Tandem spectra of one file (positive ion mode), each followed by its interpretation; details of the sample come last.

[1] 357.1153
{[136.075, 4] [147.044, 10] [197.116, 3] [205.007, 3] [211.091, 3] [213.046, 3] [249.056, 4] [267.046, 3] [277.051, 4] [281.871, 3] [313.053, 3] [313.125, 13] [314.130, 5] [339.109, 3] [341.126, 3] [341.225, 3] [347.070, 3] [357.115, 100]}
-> Precursor loses CO2 to 313.125. No confident formula. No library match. Retention 123 s.

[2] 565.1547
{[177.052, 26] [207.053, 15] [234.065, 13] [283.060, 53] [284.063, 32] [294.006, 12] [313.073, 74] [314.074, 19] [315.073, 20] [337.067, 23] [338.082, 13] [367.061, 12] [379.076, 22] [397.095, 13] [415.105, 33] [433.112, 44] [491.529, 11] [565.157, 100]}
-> C26H29O14+; most likely C26H28O14 as [M+H]+. No structure assigned. (p = 0.76). Retention 139 s.
Annotated peaks: 283.060 C16H11O5+; 337.067 C19H13O6+; 397.095 C14H21O13+ (loss of C12H8O); 415.105 C14H23O14+ (loss of C12H6); 433.112 C21H21O10+ (loss of C5H8O4); 565.157 C26H29O14+ precursor

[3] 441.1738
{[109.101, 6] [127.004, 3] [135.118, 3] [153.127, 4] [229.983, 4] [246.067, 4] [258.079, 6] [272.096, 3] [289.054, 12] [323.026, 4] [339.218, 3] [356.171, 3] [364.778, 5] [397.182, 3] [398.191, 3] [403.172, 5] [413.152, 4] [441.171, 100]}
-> Ion formula probably C19H30NaO10+. This scan alone may not settle the call. Retention 154 s.

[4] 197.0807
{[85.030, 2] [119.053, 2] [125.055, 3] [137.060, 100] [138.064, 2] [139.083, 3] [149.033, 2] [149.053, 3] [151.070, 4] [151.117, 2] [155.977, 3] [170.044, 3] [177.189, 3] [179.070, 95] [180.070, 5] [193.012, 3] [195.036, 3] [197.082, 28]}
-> C10H13O4+; most likely C10H12O4 as [M+H]+. No structure assigned. This scan alone may not settle the call. (p = 0.84). Retention 119 s.
Chance of each structure for C10H12O4 [M+H]+: Xanthoxylin, COc1cc(O)c(C(C)=O)c(OC)c1 12%; 4-acetyl-3,5-dihydroxy-6,6-dimethylcyclohexa-2,4-dien-1-one, CC(=O)C1=C(O)C(C)(C)C(=O)C=C1O 5%; 2-acetyl-2,3,4,5-tetrahydrooxonine-6,9-dione, CC(=O)C1CCCC(=O)C=CC(=O)O1 4%; none of these 79%
Annotated peaks: 137.060 C8H9O2+ (loss of C2H4O2); 179.070 C10H11O3+ (loss of H2O); 197.082 C10H13O4+ precursor

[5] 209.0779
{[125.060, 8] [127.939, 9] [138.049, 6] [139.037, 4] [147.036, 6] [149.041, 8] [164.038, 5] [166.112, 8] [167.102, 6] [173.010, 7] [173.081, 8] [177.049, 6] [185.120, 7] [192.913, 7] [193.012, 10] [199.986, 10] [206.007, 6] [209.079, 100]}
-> Composition C9H14NaO4+; not identified further. This ion alone may not settle the call. Retention 152 s.

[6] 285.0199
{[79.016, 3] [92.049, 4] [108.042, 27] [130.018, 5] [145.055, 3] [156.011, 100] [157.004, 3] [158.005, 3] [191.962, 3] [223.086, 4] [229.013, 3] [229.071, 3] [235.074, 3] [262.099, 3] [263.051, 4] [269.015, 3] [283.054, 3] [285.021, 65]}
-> Likely Sulfachloropyridazine, Nc1ccc(S(=O)(=O)Nc2ccc(Cl)nn2)cc1 (C10H9ClN4O2S, [M+H]+). Class: Benzene and substituted derivatives. (p = 0.87). Retention 136 s.
Chance of each structure for C10H9ClN4O2S [M+H]+: Sulfachloropyridazine, Nc1ccc(S(=O)(=O)Nc2ccc(Cl)nn2)cc1 87%; Sulfaclozine, Nc1ccc(S(=O)(=O)Nc2cncc(Cl)n2)cc1 4%; none of these 9%
Annotated peaks: 156.011 C6H6NO2S+ (*S(=O)(=O)c1ccc(N)cc1); 285.021 C10H10ClN4O2S+ precursor

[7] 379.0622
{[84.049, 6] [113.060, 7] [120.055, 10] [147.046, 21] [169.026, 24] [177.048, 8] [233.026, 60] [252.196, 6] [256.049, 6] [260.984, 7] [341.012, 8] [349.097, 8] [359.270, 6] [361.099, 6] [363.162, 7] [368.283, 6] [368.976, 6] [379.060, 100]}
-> [M+Na]+ of C15H16O10; a weak lead is Coumaroyl + C6H9O8, O=C(C=Cc1ccc(O)cc1)OC(C(=O)O)C(O)C(O)C(O)C(=O)O or something close to it. This scan alone may not settle the call. (p = 0.53). Retention 85 s.
Chance of each structure for C15H16O10 [M+Na]+: Coumaroyl + C6H9O8, O=C(C=Cc1ccc(O)cc1)OC(C(=O)O)C(O)C(O)C(O)C(=O)O 25%; none of these 75%
Annotated peaks: 113.060 C6H9O2+; 169.026 C9H6NaO2+; 233.026 C6H10NaO8+ (loss of C9H6O2); 260.984 C6H6NaO10+ (loss of C9H10); 379.060 C15H16NaO10+ precursor

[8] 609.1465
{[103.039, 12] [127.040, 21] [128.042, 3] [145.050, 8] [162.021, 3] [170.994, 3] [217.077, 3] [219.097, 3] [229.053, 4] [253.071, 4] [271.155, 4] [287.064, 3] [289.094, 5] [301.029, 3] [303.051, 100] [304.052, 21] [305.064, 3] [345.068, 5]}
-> [M+H]+ of C27H28O16; a weak lead is CC(O)(CC(=O)O)CC(=O)OCC1OC(Oc2c(-c3ccc(O)c(O)c3)oc3cc(O)cc(O)c3c2=O)C(O)C(O)C1O or something close to it. (p = 0.52). Retention 156 s.
Chance of each structure for C27H28O16 [M+H]+: CC(O)(CC(=O)O)CC(=O)OCC1OC(Oc2c(-c3ccc(O)c(O)c3)oc3cc(O)cc(O)c3c2=O)C(O)C(O)C1O 35%; none of these 65%
Annotated peaks: 103.039 C4H7O3+; 127.040 C6H7O3+; 145.050 C6H9O4+; 303.051 C15H11O7+

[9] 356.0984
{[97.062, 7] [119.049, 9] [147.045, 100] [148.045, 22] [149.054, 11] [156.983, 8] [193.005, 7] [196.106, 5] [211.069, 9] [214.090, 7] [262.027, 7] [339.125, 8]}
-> Ion formula probably C15H18NO9+. This ion alone may not settle the call. Retention 130 s.

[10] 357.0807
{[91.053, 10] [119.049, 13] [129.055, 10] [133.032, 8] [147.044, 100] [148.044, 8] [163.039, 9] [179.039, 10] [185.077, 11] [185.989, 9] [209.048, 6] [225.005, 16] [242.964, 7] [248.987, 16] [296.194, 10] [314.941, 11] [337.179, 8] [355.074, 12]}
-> Likely Coumaroyl + C6H9O8, O=C(C=Cc1ccc(O)cc1)OC(C(=O)O)C(O)C(O)C(O)C(=O)O (C15H16O10, [M+H]+). This scan alone may not settle the call. (p = 0.75). Retention 94 s.
Chance of each structure for C15H16O10 [M+H]+: Coumaroyl + C6H9O8, O=C(C=Cc1ccc(O)cc1)OC(C(=O)O)C(O)C(O)C(O)C(=O)O 75%; none of these 25%
Annotated peaks: 91.053 C7H7+ benzyl/tropylium; 119.049 C8H7O+ (*C=Cc1ccc(O)cc1); 129.055 C6H9O3+; 147.044 C9H7O2+ coumaroyl acylium; 163.039 C9H7O3+ (*OC(=O)C=Cc1ccc(O)cc1); 248.987 C7H5O10+ (loss of C8H12)

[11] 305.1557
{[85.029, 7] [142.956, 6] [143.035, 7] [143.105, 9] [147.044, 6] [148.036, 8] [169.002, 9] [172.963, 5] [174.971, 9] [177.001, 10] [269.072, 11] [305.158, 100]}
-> Ion formula probably C12H26NaO7+. This ion alone may not settle the call. Retention 89 s.

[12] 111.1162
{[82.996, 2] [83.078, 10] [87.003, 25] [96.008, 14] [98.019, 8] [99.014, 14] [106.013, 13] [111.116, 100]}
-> Ion formula probably C8H15+. This scan alone may not settle the call. Retention 110 s.

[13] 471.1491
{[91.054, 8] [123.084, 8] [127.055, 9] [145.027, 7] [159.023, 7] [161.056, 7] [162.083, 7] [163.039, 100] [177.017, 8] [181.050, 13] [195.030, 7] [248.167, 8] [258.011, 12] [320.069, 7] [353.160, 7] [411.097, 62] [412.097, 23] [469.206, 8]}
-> C21H27O12+; most likely C21H26O12 as [M+H]+. No structure assigned. (p = 0.77). Retention 159 s.
Annotated peaks: 91.054 C7H7+; 127.055 C10H7+; 145.027 C9H5O2+; 163.039 C9H7O3+; 177.017 C9H5O4+; 181.050 C9H9O4+; 195.030 C9H7O5+; 353.160 C18H25O7+ (loss of C3H2O5)

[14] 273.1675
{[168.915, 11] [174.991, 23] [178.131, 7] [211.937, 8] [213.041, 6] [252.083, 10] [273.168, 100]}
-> Composition C12H26NaO5+; not identified further. This ion alone may not settle the call. Retention 142 s.

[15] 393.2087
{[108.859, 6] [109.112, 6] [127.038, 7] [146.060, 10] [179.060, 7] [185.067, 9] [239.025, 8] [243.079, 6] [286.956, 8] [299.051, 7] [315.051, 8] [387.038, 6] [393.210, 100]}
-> Ion formula probably C16H34NaO9+. This ion alone may not settle the call. Retention 110 s.

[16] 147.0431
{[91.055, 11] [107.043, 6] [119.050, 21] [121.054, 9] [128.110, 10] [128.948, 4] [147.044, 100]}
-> Ion formula probably C9H7O2+. This scan alone may not settle the call. (p = 0.90). Retention 127 s.
Annotated peaks: 91.055 C7H7+ (loss of C2O2); 119.050 C8H7O+ (loss of CO); 147.044 C9H7O2+ precursor

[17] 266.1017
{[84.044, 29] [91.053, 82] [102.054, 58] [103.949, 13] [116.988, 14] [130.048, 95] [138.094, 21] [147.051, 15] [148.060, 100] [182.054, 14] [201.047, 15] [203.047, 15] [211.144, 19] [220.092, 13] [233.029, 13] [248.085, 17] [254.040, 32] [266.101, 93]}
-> C13H16NO5+; most likely C13H15NO5 as [M+H]+. No structure assigned. (p = 0.89). Retention 115 s.
Chance of each structure for C13H15NO5 [M+H]+: N-Phenylacetylglutamic acid, O=C(O)CCC(NC(=O)Cc1ccccc1)C(=O)O 23%; CC(C(=O)O)C(NC(=O)Cc1ccccc1)C(=O)O (in silico) 3%; none of these 74%
Annotated peaks: 84.044 C4H6NO+ (loss of C9H10O4); 91.053 C7H7+ (loss of C6H9NO5); 102.054 C4H8NO2+ (loss of C9H8O3); 130.048 C5H8NO3+ (loss of C8H8O2); 148.060 C5H10NO4+ (loss of C8H6O); 266.101 C13H16NO5+ precursor

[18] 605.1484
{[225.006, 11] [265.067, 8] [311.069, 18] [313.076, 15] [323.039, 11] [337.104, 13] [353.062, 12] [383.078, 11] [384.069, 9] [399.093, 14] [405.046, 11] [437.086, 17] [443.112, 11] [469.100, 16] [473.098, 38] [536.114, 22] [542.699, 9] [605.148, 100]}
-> Ion formula probably C26H30NaO15+. This scan alone may not settle the call. (p = 0.88). Retention 106 s.
Annotated peaks: 265.067 C11H14NaO6+; 399.093 C17H19O11+; 405.046 C18H13O11+; 469.100 C20H21O13+ (loss of C6H9NaO2); 605.148 C26H30NaO15+ precursor

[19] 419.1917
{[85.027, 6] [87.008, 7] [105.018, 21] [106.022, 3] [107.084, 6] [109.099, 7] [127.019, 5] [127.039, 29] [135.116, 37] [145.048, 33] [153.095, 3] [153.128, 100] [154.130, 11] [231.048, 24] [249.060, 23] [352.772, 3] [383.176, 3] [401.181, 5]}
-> C19H31O10+; most likely C19H30O10 as [M+H]+. No structure assigned. Class: Prenol lipids. (p = 0.83). Retention 154 s.
Chance of each structure for C19H30O10 [M+H]+: CC(C)C1=CC(OC2OC(COC(=O)CC(=O)O)C(O)C(O)C2O)C(C)(O)CC1 27%; CC(C)C1=C(OC2OC(COC(=O)CC(=O)O)C(O)C(O)C2O)CC(C)(O)CC1 5%; none of these 68%
Annotated peaks: 85.027 C4H5O2+; 87.008 C3H3O3+; 105.018 C3H5O4+; 107.084 C8H11+; 127.039 C6H7O3+; 135.116 C10H15+; 145.048 C6H9O4+; 153.128 C10H17O+; 231.048 C9H11O7+ (loss of C10H20O3); 249.060 C9H13O8+ (loss of C10H18O2); 401.181 C19H29O9+ (loss of H2O)

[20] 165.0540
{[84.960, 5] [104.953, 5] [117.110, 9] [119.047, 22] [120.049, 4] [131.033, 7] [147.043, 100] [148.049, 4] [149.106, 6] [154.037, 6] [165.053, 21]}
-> Composition C9H9O3+; not identified further. This scan alone may not settle the call. (p = 0.97). Retention 93 s.
Annotated peaks: 147.043 C9H7O2+ (loss of H2O); 165.053 C9H9O3+ precursor

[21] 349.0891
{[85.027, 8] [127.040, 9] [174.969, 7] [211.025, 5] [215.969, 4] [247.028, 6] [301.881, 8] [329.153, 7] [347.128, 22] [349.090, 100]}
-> Ion formula probably C15H18NaO8+. This scan alone may not settle the call. Retention 90 s.

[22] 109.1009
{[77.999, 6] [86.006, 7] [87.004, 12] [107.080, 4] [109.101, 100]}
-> Ion formula probably C8H13+. This scan alone may not settle the call. Retention 137 s.

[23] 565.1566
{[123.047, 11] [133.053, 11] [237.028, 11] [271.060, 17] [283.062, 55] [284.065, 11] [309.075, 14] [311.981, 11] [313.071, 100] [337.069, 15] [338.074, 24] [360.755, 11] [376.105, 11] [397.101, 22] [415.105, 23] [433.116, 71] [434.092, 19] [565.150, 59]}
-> Composition C26H29O14+; not identified further. This scan alone may not settle the call. Retention 106 s.

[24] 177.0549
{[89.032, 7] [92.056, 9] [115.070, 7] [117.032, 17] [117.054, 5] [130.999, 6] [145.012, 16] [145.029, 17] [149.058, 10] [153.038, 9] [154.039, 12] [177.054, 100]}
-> C10H9O3+; most likely C10H8O3 as [M+H]+. No structure assigned. Retention 102 s.

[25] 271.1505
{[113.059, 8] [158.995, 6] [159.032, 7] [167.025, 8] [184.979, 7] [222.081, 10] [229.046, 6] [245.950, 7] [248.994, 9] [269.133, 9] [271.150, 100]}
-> Ion formula probably C12H24NaO5+. This ion alone may not settle the call. Retention 141 s.

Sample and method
Organism: Citrus medica
Instrument: maXis 4G
Material: leaf
Extract: ethanol
Strain: Citron
Data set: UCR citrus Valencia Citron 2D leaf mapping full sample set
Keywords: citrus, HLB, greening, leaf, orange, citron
